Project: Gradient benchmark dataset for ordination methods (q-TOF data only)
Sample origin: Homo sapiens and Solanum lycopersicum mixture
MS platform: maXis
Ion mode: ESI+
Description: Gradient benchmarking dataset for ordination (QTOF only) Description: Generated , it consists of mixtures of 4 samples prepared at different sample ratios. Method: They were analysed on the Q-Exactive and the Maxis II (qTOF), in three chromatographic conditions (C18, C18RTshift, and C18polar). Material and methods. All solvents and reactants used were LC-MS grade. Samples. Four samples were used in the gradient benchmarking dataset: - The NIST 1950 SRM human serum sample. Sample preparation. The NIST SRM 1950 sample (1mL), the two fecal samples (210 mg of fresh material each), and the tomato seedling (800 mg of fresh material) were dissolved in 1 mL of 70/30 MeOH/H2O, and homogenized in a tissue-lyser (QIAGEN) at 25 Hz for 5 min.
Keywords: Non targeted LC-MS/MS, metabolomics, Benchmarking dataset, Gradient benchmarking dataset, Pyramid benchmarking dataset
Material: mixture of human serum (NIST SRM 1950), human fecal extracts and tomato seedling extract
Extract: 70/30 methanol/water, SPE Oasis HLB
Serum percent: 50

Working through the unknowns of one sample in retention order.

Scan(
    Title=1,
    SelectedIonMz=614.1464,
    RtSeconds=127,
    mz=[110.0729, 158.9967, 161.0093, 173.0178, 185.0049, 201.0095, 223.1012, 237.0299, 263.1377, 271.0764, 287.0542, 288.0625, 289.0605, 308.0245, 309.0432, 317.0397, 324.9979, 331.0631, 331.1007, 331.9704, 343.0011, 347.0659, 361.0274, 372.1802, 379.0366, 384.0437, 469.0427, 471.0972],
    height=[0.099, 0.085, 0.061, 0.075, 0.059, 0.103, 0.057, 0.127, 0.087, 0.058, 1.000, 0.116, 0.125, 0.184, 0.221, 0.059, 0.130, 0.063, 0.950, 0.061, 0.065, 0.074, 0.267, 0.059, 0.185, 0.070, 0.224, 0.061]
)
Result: No confident match or formula.

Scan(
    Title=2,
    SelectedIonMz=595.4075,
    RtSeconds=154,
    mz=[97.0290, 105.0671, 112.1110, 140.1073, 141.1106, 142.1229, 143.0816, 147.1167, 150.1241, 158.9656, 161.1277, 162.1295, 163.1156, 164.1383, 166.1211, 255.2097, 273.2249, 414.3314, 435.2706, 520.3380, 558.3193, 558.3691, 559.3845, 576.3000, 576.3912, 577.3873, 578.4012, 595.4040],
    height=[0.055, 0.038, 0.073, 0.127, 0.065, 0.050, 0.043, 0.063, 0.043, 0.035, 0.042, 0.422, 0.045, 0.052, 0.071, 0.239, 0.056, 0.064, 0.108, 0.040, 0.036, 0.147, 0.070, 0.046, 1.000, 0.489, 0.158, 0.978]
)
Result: Small ions: 164.1383 C6H18N3O2+, 147.1167 C11H15+, 140.1073 C8H14NO+, 112.1110 C7H14N+, 97.0290 C5H5O2+.

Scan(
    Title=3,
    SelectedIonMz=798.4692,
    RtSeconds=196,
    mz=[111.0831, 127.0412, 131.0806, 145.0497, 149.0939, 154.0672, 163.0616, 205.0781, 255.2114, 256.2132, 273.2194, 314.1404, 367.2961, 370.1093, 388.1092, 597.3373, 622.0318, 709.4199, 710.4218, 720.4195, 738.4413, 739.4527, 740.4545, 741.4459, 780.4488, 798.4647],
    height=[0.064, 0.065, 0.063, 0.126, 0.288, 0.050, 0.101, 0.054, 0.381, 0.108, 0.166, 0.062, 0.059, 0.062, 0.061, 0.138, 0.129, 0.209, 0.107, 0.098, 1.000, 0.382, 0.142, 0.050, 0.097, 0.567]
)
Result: Losses from the precursor: C2H4O2 to 738.4413. Small ions: 131.0806 C5H11N2O2+.

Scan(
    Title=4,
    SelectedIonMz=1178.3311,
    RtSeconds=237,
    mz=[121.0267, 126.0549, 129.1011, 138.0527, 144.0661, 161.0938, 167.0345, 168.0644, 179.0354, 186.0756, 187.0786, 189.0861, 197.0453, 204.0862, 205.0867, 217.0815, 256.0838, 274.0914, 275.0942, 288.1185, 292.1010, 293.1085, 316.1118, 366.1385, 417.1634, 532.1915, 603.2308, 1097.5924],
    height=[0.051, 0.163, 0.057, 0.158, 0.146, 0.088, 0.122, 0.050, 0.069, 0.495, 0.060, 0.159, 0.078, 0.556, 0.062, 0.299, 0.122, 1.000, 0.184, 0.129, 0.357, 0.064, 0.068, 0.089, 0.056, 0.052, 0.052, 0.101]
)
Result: Small ions: 144.0661 C6H10NO3+, 126.0549 C6H8NO2+.

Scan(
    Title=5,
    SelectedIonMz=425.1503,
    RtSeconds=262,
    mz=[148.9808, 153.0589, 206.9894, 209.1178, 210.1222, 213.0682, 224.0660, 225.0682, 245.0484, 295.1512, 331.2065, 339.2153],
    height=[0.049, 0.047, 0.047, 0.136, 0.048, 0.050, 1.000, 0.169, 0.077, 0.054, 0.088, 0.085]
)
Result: Ion formula C24H22N2NaO4+; adduct and structure open. Another ion of the same compound would help confirm this.

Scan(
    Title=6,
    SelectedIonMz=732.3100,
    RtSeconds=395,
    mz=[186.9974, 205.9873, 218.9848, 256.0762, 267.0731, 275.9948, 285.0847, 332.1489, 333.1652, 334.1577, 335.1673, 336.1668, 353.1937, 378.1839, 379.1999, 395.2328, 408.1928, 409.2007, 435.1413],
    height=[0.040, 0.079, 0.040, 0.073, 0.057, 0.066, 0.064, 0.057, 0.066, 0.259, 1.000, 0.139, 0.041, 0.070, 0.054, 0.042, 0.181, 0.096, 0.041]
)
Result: Unknown.

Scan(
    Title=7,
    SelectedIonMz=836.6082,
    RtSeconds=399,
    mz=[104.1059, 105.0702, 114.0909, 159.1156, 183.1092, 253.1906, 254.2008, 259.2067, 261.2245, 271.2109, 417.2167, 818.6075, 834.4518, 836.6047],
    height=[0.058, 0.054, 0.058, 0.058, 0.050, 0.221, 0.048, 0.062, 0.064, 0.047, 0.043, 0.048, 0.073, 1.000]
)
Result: Small ions: 105.0702 C8H9+, 104.1059 C5H14NO+.

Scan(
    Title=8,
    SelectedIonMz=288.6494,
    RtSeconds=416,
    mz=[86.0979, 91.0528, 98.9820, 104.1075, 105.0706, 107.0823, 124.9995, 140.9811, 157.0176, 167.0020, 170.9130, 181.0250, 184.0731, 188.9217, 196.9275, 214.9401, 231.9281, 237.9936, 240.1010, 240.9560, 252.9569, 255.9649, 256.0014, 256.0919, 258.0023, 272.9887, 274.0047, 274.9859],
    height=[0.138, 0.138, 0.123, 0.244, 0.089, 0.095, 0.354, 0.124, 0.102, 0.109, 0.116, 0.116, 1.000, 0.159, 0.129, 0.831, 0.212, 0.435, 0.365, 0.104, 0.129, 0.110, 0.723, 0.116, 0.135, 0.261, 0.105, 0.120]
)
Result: Unknown.

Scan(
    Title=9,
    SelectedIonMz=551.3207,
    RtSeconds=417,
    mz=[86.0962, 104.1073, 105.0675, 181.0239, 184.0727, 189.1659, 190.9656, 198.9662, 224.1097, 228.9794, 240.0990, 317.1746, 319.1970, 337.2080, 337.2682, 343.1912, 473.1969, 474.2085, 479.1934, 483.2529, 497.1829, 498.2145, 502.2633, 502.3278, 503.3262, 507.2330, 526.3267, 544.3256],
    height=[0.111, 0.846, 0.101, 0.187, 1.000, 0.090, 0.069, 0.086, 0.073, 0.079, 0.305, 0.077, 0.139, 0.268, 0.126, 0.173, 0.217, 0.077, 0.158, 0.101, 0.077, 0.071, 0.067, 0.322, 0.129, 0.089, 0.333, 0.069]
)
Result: Losses from the precursor: C5H8 to 483.2529. Small ions: 104.1073 C5H14NO+, 86.0962 C5H12N+.

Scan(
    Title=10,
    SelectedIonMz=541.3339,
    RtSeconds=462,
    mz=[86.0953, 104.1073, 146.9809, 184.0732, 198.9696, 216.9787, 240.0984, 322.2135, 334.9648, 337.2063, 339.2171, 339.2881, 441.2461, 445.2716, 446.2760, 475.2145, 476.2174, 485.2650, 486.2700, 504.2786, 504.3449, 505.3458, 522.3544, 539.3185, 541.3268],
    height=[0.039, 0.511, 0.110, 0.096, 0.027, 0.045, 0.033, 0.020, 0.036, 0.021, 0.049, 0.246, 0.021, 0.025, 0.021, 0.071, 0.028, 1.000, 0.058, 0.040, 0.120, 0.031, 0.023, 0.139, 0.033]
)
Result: Losses from the precursor: C4H8 to 485.2650. Small ions: 104.1073 C5H14NO+.

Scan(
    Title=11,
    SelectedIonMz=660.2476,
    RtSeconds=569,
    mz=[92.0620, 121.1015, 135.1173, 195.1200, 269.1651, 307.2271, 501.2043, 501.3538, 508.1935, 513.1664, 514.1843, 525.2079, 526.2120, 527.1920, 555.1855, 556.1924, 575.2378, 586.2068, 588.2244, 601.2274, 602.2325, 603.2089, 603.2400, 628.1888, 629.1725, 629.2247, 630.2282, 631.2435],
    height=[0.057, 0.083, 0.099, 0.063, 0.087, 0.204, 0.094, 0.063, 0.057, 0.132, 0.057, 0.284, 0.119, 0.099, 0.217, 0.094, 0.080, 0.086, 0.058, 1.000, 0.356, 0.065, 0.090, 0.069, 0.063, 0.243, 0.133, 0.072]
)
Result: Small ions: 135.1173 C10H15+, 121.1015 C9H13+.

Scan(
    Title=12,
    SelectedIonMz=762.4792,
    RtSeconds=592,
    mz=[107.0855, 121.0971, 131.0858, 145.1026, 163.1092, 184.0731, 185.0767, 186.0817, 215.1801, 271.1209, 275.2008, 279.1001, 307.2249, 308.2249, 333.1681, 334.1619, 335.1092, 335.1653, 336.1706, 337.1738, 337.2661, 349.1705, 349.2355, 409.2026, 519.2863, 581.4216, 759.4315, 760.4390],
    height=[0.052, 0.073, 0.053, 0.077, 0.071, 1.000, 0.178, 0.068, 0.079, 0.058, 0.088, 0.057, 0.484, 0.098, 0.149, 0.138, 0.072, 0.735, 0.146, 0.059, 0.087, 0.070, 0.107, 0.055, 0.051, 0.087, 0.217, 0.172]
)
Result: Small ions: 131.0858 C10H11+, 121.0971 C4H13N2O2+, 107.0855 C8H11+.

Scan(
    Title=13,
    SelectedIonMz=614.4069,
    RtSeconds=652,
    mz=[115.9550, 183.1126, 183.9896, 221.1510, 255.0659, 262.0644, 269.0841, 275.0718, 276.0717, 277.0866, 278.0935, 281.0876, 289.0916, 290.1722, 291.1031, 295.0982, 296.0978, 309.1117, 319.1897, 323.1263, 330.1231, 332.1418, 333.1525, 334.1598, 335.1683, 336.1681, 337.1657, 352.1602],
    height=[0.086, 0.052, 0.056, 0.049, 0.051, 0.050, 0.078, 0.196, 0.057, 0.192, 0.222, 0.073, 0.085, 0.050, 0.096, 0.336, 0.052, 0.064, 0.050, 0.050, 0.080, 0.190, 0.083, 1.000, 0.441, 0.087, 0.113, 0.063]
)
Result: Candidate ion formulas, none certain: C29H61NO10P+ (93% of fragment height).

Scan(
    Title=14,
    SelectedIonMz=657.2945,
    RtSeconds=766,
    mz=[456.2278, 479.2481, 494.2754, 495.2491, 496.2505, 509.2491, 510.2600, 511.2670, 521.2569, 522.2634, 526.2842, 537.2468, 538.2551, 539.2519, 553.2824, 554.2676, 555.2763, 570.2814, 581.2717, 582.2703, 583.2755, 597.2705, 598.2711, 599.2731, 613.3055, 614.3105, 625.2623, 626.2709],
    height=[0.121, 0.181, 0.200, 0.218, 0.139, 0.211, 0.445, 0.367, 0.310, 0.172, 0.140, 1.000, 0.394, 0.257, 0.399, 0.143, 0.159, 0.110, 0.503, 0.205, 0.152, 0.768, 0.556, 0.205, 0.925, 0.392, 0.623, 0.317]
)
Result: Losses from the precursor: CH4O to 625.2623, C2H4O2 to 597.2705.
